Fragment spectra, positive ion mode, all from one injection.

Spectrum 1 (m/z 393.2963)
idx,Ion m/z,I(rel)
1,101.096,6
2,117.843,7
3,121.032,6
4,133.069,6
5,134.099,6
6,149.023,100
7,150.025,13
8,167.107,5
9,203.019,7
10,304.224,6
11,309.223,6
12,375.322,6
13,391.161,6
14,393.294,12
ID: Best ion formula, uncertain: C22H42NaO4+. A better scan would help confirm this. Eluted at 7.0 min.

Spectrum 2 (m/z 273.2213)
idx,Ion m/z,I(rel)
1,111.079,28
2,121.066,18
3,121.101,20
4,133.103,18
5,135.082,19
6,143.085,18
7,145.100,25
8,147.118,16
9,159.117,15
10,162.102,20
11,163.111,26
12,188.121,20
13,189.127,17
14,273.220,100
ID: Peaks explained: 163.111 C11H15O+, 145.100 C11H13+, 121.101 C9H13+, 111.079 C7H11O+. Ion C19H29O+, likely [M+H]+ of C19H28O; structure open. Eluted at 7.0 min.

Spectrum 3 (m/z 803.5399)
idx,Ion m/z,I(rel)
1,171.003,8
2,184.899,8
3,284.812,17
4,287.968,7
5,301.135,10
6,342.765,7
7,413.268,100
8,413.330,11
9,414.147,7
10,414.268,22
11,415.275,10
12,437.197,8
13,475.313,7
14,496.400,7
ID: Peaks explained: 475.313 C30H44NaO3+, 413.330 C24H45O5+. Best ion formula, uncertain: C48H76NaO8+. Eluted at 7.1 min.

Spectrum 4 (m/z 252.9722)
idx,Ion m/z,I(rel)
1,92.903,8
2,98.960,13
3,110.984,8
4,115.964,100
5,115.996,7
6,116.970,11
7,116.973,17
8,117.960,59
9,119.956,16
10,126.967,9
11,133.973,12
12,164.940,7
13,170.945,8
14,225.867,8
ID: Likely inorganic or metal-containing ion. A better scan would help confirm this. Eluted at 7.9 min.

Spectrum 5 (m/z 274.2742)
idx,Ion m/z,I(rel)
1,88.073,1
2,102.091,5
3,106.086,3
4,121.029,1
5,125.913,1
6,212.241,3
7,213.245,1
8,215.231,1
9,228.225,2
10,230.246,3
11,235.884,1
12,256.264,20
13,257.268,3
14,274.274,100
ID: Losses from the precursor: H2O to 256.264. Fragments: 256.264 C16H34NO+, 230.246 C14H32NO+, 102.091 C5H12NO+. Best ion formula, uncertain: C16H36NO2+. Eluted at 10.0 min.
Chance of each structure: Palmitic acid, CCCCCCCCCCCCCCCC(=O)O as [M+NH4]+ (0.23) | Lauryldiethanolamine, CCCCCCCCCCCCN(CCO)CCO as [M+H]+ (0.06) | something else (0.71)

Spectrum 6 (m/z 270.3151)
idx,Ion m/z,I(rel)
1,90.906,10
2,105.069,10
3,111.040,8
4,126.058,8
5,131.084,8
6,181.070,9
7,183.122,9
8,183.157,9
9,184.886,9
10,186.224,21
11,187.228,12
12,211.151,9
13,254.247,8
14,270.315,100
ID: Best ion formula, uncertain: C18H40N+. Eluted at 10.2 min.

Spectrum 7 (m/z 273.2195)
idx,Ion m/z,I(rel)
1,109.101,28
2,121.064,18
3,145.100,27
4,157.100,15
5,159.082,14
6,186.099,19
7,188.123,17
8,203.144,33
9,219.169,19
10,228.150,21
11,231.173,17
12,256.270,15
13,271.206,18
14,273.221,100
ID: Losses from the precursor: C3H6 to 231.173. Best ion formula, uncertain: C19H29O+. A better scan would help confirm this. Eluted at 10.8 min.

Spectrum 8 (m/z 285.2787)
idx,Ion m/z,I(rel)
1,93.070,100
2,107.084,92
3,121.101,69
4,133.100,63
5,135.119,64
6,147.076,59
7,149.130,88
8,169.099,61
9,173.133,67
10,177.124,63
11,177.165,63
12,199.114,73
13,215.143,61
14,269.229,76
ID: Peaks explained: 107.084 C8H11+, 93.070 C7H9+. Best ion formula, uncertain: C18H37O2+. Eluted at 10.8 min.

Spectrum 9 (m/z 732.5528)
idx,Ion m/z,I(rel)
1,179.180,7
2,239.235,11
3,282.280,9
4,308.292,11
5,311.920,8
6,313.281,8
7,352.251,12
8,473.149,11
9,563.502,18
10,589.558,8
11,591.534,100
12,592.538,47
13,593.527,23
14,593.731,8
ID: Losses from the precursor: C2H8NO4P to 591.534. Main product ions: 593.527 C34H74O5P+, 352.251 C20H34NO4+, 239.235 C16H31O+. Best ion formula, uncertain: C40H79NO8P+. Likely class: Glycerophospholipids. Eluted at 10.9 min.

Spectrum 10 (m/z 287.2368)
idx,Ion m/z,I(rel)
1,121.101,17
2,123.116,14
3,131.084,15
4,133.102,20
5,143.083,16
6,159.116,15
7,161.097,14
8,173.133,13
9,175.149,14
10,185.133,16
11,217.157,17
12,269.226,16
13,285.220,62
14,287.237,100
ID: Losses from the precursor: H2O to 269.226. Assigned ions: 217.157 C15H21O+, 133.102 C10H13+. Composition C20H31O+; not identified further. Eluted at 10.9 min.

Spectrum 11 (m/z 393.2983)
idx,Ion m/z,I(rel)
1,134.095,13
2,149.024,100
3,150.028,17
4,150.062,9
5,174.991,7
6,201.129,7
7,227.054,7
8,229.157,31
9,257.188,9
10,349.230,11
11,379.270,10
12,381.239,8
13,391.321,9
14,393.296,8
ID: Best ion formula, uncertain: C22H42NaO4+. A better scan would help confirm this. Eluted at 11.1 min.

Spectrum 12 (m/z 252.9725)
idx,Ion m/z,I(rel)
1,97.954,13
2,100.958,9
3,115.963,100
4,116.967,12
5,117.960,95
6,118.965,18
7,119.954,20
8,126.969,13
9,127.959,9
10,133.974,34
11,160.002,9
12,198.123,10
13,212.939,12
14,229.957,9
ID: Likely inorganic or metal-containing ion. A better scan would help confirm this. Eluted at 11.9 min.

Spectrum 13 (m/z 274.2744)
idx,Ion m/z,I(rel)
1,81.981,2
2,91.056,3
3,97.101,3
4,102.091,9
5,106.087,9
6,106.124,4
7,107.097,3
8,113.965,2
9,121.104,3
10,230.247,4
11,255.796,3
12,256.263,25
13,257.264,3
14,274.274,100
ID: Losses from the precursor: H2O to 256.263. Main product ions: 256.263 C16H34NO+, 230.247 C14H32NO+, 106.087 C4H12NO2+, 102.091 C5H12NO+. Best ion formula, uncertain: C16H36NO2+. Eluted at 14.0 min.
Chance of each structure: Palmitic acid, CCCCCCCCCCCCCCCC(=O)O as [M+NH4]+ (0.24) | Lauryldiethanolamine, CCCCCCCCCCCCN(CCO)CCO as [M+H]+ (0.08) | something else (0.68)

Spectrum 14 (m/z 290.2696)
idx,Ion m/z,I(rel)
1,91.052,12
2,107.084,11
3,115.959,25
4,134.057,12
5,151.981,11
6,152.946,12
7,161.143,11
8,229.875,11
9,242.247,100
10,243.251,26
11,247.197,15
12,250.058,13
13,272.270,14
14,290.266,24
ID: Main product ions: 242.247 C15H32NO+, 107.084 C8H11+. Best ion formula, uncertain: C16H36NO3+. Some main peaks are unassigned, so the spectrum may be mixed. Eluted at 14.0 min.

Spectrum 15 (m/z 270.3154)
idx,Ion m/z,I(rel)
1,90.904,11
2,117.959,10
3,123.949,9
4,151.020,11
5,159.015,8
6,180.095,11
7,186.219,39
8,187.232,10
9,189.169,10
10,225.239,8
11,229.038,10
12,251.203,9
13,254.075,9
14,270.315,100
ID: Best ion formula, uncertain: C18H40N+. Eluted at 14.2 min.

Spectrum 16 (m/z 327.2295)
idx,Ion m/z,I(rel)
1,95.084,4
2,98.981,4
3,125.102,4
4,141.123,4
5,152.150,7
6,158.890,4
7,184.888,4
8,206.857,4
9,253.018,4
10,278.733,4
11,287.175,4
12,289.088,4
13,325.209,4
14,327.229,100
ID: Best ion formula, uncertain: C20H32NaO2+. This ion alone may not settle the call. Eluted at 14.6 min.

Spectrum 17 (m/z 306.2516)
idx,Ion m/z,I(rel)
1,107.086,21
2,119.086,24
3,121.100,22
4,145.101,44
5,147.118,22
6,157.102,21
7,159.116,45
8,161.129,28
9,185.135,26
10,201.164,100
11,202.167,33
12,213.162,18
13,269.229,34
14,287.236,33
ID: Composition C20H33O2+; not identified further. The selected precursor is its M+1 isotope peak. Eluted at 14.7 min.

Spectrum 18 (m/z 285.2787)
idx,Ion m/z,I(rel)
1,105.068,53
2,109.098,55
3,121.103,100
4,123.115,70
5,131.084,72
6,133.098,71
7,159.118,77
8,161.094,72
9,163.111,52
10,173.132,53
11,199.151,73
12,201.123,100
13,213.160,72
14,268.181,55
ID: Best ion formula, uncertain: C18H37O2+. A better scan would help confirm this. Some main peaks are unassigned, so the spectrum may be mixed. Eluted at 14.8 min.

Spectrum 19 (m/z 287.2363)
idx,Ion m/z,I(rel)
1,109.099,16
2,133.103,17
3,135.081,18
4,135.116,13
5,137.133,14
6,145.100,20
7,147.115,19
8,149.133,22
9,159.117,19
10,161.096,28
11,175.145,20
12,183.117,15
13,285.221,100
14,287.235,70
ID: Assigned ions: 161.096 C11H13O+, 149.133 C11H17+, 145.100 C11H13+. Composition C20H31O+; not identified further. Eluted at 14.9 min.

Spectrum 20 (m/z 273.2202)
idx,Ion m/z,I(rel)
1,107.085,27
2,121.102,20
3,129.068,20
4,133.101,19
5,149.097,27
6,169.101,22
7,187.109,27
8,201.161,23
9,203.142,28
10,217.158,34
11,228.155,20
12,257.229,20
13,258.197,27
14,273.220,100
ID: Losses from the precursor: C4H8 to 217.158. Assigned ions: 217.158 C15H21O+, 203.142 C14H19O+, 149.097 C10H13O+. Best ion formula, uncertain: C19H29O+. Eluted at 14.9 min.
Chance of each structure for C19H28O [M+H]+: CCc1cc2c(cc1C(C)=O)C(C(C)C)C(C)C2(C)C (0.07) | 2-Androstenone, CC12CCC3C(CCC4CC=CCC43C)C1CCC2=O (0.04) | something else (0.89)

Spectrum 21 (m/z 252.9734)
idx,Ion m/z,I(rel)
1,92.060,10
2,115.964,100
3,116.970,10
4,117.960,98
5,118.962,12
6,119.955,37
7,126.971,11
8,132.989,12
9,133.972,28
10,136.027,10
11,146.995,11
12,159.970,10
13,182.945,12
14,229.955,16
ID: Likely inorganic or metal-containing ion. A better scan would help confirm this. Eluted at 15.9 min.

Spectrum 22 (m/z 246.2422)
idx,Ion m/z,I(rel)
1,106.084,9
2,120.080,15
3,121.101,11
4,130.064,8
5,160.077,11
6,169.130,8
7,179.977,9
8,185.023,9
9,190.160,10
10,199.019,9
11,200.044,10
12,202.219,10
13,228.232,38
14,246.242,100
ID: Losses from the precursor: H2O to 228.232. Peaks explained: 228.232 C14H30NO+, 121.101 C9H13+. Best ion formula, uncertain: C14H32NO2+. Eluted at 17.8 min.

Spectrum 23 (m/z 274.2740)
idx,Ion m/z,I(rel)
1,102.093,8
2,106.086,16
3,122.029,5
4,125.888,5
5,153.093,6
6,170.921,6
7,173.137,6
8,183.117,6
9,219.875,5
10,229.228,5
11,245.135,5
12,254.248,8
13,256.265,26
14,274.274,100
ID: Losses from the precursor: H2O to 256.265. Fragments: 256.265 C16H34NO+, 106.086 C4H12NO2+. Best ion formula, uncertain: C16H36NO2+. Eluted at 18.0 min.

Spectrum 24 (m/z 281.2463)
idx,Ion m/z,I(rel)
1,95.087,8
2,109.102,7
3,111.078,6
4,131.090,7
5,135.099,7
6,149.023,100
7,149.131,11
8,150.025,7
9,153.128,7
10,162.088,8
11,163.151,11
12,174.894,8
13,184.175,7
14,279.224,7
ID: By mass alone: 109.102 C8H13+, 95.087 C7H11+. Formula: undetermined. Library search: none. Eluted at 18.7 min.

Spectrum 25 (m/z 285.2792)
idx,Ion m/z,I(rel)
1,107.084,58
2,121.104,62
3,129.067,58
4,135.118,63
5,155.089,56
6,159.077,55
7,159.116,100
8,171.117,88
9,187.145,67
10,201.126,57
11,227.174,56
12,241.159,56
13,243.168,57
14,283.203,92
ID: Best ion formula, uncertain: C18H37O2+. A better scan would help confirm this. Some main peaks are unassigned, so the spectrum may be mixed. Eluted at 18.8 min.

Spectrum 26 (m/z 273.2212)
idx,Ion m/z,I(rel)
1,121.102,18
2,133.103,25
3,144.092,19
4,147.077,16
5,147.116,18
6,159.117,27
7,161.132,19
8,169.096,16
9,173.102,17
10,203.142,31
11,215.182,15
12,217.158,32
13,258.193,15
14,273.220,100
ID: Losses from the precursor: C4H8 to 217.158. Main product ions: 217.158 C15H21O+, 203.142 C14H19O+. Best ion formula, uncertain: C19H29O+. Eluted at 18.8 min.

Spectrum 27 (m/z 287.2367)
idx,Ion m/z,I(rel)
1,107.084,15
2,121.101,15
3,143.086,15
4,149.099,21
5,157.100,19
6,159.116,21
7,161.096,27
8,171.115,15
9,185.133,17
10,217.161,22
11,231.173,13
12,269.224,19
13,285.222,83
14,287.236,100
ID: Losses from the precursor: C4H8 to 231.173. Fragments: 217.161 C15H21O+, 161.096 C11H13O+. Composition C20H31O+; not identified further. Eluted at 18.9 min.

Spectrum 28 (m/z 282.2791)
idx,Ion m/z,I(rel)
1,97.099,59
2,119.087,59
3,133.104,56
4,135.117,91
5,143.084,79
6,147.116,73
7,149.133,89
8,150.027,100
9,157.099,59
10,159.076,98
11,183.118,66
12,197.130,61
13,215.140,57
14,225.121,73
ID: Peaks explained: 149.133 C11H17+, 147.116 C11H15+, 135.117 C10H15+, 119.087 C9H11+. Best ion formula, uncertain: C18H36NO+. Some main peaks are unassigned, so the spectrum may be mixed. Eluted at 18.9 min.

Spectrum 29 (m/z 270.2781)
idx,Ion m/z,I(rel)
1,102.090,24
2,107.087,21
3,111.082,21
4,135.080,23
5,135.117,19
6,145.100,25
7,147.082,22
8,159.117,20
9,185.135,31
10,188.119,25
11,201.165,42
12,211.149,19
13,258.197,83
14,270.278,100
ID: Formula: undetermined. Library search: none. Eluted at 19.0 min.

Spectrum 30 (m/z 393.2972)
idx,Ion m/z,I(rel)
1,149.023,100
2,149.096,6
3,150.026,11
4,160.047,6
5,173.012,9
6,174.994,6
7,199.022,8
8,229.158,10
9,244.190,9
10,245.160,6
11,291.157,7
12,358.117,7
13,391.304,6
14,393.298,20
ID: Best ion formula, uncertain: C22H42NaO4+. A better scan would help confirm this. Eluted at 19.0 min.

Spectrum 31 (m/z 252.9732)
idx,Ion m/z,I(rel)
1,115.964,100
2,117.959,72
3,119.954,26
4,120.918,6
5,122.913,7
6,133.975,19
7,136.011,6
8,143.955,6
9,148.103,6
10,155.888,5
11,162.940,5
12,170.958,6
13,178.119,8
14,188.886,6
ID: Formula candidates: C9H5N2O3S2+ 0.15. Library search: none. Eluted at 19.9 min.

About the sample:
Acquired on: maXis
Run details: run type: blank
Dataset: Cave Bacteria Metabolic Profiling
